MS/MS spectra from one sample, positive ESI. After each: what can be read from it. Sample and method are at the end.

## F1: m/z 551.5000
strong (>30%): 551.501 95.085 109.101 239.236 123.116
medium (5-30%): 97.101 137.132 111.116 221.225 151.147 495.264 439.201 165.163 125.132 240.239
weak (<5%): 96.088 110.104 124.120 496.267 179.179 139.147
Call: Ion formula C35H67O4+; adduct and structure open. Likely class: Glycerolipids. Confidence 1.00. Eluted at 58.4 min.
Peak formulas, by exact mass: 551.501: C35H67O4+ precursor | 239.236: C16H31O+ | 221.225: C16H29+ | 165.163: C12H21+ | 151.147: C11H19+ | 137.132: C10H17+ | 125.132: C9H17+ | 123.116: C9H15+ | 111.116: C8H15+ | 109.101: C8H13+ | 97.101: C7H13+ | 95.085: C7H11+

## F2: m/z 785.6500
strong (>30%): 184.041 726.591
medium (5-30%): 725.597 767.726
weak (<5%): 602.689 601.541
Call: Ion formula probably C45H90N2O6P+. Eluted at 58.4 min.

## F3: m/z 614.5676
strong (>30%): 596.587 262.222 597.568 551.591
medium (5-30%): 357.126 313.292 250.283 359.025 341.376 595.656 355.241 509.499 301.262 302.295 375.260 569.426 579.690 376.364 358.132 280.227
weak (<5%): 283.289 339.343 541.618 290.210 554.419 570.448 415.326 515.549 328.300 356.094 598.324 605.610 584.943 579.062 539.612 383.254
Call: Ion formula probably C37H76NO5+. Much of the strong signal is not assigned to this ion. Eluted at 58.5 min.

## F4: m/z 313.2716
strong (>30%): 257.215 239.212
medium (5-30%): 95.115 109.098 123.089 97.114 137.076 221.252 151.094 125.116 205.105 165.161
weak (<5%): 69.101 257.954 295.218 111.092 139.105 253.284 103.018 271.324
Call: Ion formula C19H37O3+; adduct and structure open. This scan alone may not settle the call. Much of the strong signal is not assigned to this ion. Eluted at 58.5 min.

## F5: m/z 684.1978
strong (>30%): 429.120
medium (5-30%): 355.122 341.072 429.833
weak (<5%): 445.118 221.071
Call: Reads as siloxane background ion. This scan alone may not settle the call. Confidence 0.93. Eluted at 58.5 min.

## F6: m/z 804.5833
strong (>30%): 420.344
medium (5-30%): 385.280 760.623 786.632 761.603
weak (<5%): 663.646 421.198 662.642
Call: Ion formula C47H83NO7P+; adduct and structure open. Likely class: Glycerophospholipids. This scan alone may not settle the call. Confidence 0.98. Eluted at 58.6 min.
Peak formulas, by exact mass: 420.344: C26H46NO3+

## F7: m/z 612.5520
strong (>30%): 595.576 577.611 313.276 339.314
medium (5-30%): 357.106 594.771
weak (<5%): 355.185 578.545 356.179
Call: Ion formula probably C37H74NO5+. Much of the strong signal is not assigned to this ion. Eluted at 58.6 min.

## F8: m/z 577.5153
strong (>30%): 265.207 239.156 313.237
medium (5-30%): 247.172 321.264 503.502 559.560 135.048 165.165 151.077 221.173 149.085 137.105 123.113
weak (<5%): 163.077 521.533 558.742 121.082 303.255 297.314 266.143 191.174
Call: Ion formula C37H69O4+; adduct and structure open. This scan alone may not settle the call. Eluted at 58.6 min.

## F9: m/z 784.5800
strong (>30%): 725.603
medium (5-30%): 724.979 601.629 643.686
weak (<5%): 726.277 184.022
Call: Ion formula probably C44H83NO8P+. This scan alone may not settle the call. Much of the strong signal is not assigned to this ion. Eluted at 58.7 min.

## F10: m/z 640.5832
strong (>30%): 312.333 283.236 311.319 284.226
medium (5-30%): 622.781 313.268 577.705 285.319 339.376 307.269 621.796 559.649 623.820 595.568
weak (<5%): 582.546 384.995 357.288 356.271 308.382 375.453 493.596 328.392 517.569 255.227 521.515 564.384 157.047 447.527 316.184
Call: Ion formula probably C39H78NO5+. Much of the strong signal is not assigned to this ion. Eluted at 58.7 min.

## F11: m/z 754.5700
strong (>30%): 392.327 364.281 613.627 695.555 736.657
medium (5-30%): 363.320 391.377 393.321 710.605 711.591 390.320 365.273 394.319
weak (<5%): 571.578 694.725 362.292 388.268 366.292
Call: Ion formula probably C43H81NO7P+. This scan alone may not settle the call. Confidence 0.66. Eluted at 58.7 min.
Peak formulas, by exact mass: 695.555: C41H78NO5P+• | 571.578: C40H75O+ | 393.321: C24H43NO3+• | 392.327: C21H47NO3P+ | 364.281: C22H38NO3+

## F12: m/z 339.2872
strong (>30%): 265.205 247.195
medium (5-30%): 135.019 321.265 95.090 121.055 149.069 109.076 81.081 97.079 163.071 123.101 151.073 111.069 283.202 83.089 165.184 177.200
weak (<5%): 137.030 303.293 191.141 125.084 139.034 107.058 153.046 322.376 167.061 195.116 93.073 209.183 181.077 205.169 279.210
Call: Ion formula C21H39O3+; adduct and structure open. This scan alone may not settle the call. Much of the strong signal is not assigned to this ion. Eluted at 58.7 min.

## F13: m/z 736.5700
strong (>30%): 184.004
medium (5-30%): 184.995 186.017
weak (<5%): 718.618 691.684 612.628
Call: Tentative formulas, best first: C40H84NO6P2+ 0.14. Eluted at 58.8 min.

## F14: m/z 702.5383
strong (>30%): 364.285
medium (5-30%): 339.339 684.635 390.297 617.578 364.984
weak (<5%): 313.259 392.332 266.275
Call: Ion formula C39H77NO7P+; adduct and structure open. This scan alone may not settle the call. Eluted at 58.9 min.

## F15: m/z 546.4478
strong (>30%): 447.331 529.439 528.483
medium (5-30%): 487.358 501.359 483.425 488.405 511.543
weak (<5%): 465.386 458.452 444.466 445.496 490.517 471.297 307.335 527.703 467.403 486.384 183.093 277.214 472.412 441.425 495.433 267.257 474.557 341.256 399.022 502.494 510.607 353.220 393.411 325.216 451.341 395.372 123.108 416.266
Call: Ion formula C34H60NO4+; adduct and structure open. This scan alone may not settle the call. Eluted at 58.9 min.

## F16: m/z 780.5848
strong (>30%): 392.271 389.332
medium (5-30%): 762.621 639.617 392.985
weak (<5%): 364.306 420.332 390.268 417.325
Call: Ion formula probably C45H83NO7P+. Eluted at 58.9 min.

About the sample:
Source: Mus musculus
Acquired on: LTQ Orbitrap Velos
Preparation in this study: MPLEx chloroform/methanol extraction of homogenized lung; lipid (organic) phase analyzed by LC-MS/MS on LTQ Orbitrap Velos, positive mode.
Material: lung
Method: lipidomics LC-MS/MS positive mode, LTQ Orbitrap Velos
Treatment: mock infection (PBS)
Time: 2 days
Data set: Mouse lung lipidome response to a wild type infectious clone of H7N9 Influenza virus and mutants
